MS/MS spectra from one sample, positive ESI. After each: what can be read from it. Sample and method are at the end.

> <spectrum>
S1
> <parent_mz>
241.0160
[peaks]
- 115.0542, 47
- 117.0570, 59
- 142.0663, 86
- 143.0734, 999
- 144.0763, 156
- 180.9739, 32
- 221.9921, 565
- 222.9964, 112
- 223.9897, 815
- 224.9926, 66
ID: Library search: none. No confident formula. Mass differences fit NH3 to 223.9897. tR 245 s.

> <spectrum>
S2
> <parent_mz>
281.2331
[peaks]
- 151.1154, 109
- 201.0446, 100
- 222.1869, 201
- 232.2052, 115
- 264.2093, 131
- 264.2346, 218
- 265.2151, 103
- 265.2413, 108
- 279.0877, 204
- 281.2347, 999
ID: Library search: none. No confident formula. tR 325 s.

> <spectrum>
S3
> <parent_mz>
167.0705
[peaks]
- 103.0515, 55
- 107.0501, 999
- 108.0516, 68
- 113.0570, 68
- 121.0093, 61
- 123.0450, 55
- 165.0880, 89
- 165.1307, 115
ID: Likely formula C9H10O3 ([M+H]+, ion C9H11O3+). tR 345 s.
Possible structures for C9H10O3 [M+H]+ (probability): 3-(4-hydroxyphenyl)propionic acid, O=C(O)CCc1ccc(O)cc1, p=0.19; something else, p=0.81
Annotated peaks: 123.0450: C7H7O2+ (C2H4O lost); 107.0501: C7H7O+ (C2H4O2 lost)

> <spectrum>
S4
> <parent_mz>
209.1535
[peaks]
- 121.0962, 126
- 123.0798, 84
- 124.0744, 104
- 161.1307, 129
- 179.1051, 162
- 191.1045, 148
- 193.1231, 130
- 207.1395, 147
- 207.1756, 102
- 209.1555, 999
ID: Likely formula C13H20O2 ([M+H]+, ion C13H21O2+). tR 347 s.

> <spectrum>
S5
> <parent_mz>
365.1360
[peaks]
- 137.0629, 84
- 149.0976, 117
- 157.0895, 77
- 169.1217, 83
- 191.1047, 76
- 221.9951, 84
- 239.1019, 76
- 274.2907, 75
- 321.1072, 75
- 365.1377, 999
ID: Tentative composition C20H22NaO5+. tR 429 s.

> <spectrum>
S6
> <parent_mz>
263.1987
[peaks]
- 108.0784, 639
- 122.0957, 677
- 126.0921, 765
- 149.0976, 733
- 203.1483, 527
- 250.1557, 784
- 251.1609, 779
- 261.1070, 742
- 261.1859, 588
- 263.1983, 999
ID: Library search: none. No confident formula. tR 449 s.

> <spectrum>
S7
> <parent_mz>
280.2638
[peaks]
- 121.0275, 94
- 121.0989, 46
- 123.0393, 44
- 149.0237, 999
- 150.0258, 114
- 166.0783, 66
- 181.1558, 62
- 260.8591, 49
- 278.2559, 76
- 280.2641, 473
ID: Tentative composition C18H34NO+. Some main peaks are unassigned, so the spectrum may be mixed. tR 472 s.

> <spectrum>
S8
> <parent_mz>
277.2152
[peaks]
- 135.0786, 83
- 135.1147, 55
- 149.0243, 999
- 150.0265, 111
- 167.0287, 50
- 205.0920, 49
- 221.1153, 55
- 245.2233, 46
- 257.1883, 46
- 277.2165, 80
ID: Tentative composition C18H29O2+. The call may need more than this one scan. Some main peaks are unassigned, so the spectrum may be mixed. tR 472 s.

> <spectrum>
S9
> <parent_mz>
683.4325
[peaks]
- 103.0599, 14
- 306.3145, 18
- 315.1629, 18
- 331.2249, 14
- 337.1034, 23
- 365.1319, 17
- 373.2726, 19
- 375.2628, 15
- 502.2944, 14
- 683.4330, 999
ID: Tentative composition C35H64NaO11+. This ion alone may not settle the call. tR 484 s.

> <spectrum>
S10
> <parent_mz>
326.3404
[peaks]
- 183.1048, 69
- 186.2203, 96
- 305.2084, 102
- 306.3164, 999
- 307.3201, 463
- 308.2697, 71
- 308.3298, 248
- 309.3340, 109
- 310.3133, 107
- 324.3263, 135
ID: Composition C21H44NO+; not identified further. This scan alone may not settle the call. tR 501 s.

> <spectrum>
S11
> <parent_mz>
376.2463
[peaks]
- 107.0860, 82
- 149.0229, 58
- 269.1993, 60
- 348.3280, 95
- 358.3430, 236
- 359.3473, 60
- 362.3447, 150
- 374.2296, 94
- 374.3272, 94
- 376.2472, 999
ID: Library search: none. No confident formula. By mass alone: 107.0860 C8H11+. tR 507 s.

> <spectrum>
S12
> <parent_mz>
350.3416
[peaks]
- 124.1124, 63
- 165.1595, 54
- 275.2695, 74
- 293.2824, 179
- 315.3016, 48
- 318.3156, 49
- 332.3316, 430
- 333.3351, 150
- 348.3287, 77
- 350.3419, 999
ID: Tentative composition C23H44NO+. tR 509 s.
Annotated peaks: 350.3419: precursor; 332.3316: C23H42N+ (H2O lost); 318.3156: C22H40N+ (CH4O lost); 293.2824: C20H37O+ (C3H7N lost); 124.1124: C8H14N+

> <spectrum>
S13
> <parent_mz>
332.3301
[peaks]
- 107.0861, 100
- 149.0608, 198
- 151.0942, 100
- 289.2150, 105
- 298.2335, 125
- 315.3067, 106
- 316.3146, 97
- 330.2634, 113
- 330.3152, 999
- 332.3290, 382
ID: Tentative composition C23H42N+. tR 513 s.

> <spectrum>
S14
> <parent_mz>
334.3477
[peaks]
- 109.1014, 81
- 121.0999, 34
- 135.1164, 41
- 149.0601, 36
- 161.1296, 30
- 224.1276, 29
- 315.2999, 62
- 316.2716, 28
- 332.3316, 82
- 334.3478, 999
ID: Tentative composition C23H44N+. tR 528 s.

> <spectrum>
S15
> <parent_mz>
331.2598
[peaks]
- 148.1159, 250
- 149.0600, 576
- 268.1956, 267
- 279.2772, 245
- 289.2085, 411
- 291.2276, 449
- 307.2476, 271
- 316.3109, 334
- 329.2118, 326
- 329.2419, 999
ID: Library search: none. No confident formula. tR 532 s.

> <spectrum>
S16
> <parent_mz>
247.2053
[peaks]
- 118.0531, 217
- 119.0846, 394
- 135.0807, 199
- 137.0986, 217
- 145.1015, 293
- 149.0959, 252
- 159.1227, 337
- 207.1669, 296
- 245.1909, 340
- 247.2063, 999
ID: Composition C17H27O+; not identified further. tR 537 s.

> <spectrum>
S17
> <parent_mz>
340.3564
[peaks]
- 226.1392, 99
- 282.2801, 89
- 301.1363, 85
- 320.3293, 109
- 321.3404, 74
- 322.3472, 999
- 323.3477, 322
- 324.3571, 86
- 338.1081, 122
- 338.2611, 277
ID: Tentative composition C22H46NO+. This scan alone may not settle the call. tR 539 s.
Annotated peaks: 322.3472: C22H44N+ (H2O lost); 282.2801: C18H36NO+ (C4H10 lost)

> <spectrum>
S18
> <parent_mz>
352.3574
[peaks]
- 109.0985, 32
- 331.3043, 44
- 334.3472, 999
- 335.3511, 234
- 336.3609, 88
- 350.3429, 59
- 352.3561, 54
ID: Likely formula C23H45NO ([M+H]+, ion C23H46NO+). tR 539 s.
Annotated peaks: 352.3561: precursor; 334.3472: C23H44N+ (H2O lost)

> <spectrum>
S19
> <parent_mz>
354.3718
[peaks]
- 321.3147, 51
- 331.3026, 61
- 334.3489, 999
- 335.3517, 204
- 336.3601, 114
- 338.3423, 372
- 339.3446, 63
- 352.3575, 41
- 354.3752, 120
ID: Tentative composition C23H48NO+. tR 544 s.

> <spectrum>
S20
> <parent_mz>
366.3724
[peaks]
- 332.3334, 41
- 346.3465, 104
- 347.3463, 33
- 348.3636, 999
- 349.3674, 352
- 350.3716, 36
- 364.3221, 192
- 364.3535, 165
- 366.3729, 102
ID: Likely formula C24H47NO ([M+H]+, ion C24H48NO+). tR 544 s.
Annotated peaks: 366.3729: precursor; 348.3636: C24H46N+ (H2O lost); 332.3334: C23H42N+ (CH6O lost)

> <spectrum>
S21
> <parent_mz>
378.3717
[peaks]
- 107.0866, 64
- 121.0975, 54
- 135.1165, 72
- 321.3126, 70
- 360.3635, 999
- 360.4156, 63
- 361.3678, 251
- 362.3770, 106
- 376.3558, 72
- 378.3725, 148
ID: Tentative composition C25H48NO+. tR 545 s.
Annotated peaks: 378.3725: precursor; 360.3635: C25H46N+ (H2O lost); 135.1165: C10H15+; 107.0866: C8H11+

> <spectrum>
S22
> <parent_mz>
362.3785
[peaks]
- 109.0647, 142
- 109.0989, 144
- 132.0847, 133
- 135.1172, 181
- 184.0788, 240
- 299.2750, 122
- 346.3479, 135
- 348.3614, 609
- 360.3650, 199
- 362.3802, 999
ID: Tentative composition C25H48N+. tR 558 s.

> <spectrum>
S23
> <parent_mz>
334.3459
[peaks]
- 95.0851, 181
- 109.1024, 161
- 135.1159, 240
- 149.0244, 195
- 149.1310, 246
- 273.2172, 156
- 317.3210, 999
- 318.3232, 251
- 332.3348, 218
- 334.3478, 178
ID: Tentative composition C23H44N+. tR 565 s.
Annotated peaks: 334.3478: precursor; 317.3210: C23H41+ (NH3 lost); 135.1159: C10H15+; 109.1024: C8H13+; 95.0851: C7H11+

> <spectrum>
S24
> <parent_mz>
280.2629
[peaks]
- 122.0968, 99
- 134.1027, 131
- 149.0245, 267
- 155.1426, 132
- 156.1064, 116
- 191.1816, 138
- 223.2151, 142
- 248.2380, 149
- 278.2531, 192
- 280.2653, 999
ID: Tentative composition C18H34NO+. This ion alone may not settle the call. tR 568 s.

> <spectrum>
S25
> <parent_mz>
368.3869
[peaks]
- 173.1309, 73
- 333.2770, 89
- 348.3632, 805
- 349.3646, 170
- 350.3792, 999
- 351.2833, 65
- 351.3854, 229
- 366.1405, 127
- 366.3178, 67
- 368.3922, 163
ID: Likely formula C24H49NO ([M+H]+, ion C24H50NO+). tR 579 s.

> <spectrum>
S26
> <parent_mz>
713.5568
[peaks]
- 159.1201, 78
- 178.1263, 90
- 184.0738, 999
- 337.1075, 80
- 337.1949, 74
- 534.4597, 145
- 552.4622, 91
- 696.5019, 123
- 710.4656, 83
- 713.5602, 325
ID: Tentative composition C40H78N2O6P+. This scan alone may not settle the call. tR 581 s.
Annotated peaks: 713.5602: precursor; 184.0738: C5H15NO4P+

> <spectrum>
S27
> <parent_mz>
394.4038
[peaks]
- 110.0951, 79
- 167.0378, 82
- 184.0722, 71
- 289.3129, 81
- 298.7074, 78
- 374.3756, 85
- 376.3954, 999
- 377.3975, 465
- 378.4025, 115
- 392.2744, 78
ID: Tentative composition C26H52NO+. This ion alone may not settle the call. tR 584 s.
Annotated peaks: 376.3954: C26H50N+ (H2O lost)

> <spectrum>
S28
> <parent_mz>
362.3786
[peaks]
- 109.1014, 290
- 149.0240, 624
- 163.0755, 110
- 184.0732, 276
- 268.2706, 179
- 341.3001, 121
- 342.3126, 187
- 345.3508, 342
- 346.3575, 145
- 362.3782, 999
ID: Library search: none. No confident formula. Mass differences fit NH3 to 345.3508. By mass alone: 109.1014 C8H13+. tR 593 s.

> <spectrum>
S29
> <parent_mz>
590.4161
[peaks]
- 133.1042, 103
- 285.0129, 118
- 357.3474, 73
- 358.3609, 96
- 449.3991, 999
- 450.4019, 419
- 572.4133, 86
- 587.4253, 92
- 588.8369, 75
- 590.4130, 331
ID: Tentative composition C31H61NO7P+. Class: Glycerophospholipids. tR 609 s.
Annotated peaks: 590.4130: precursor; 572.4133: C31H59NO6P+ (H2O lost); 449.3991: C29H53O3+

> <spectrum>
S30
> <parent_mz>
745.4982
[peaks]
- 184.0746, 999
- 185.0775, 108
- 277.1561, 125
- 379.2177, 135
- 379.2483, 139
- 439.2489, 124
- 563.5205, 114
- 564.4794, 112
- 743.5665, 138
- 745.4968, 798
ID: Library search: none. No confident formula. tR 612 s.

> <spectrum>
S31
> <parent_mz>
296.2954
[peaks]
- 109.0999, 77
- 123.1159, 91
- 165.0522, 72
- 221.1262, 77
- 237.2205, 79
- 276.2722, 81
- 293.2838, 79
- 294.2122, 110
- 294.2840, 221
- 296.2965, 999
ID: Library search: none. No confident formula. tR 619 s.

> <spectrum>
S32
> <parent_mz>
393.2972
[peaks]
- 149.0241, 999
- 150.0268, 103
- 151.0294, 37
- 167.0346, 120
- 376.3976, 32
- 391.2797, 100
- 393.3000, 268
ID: Likely formula C22H42O4 ([M+Na]+, ion C22H42NaO4+). tR 623 s.

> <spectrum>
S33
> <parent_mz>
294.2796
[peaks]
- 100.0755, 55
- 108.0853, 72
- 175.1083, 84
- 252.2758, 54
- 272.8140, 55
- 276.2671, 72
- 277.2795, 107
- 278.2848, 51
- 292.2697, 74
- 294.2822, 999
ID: Tentative composition C19H36NO+. tR 629 s.

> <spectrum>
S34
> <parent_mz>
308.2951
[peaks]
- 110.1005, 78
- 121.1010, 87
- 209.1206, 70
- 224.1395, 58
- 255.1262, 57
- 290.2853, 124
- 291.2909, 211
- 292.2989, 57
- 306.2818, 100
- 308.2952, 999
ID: Tentative composition C20H38NO+. tR 640 s.

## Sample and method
Organism: Tunicata
Mass spectrometer: Bruker Maxis qTOF
Preparation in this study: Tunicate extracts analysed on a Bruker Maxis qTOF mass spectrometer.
Sample metadata: setting: South Africa marine collection; method: Bruker Maxis qTOF; material: tunicate extract
Dataset: South African Tunicate Collection
Tags: Tunicates
Repository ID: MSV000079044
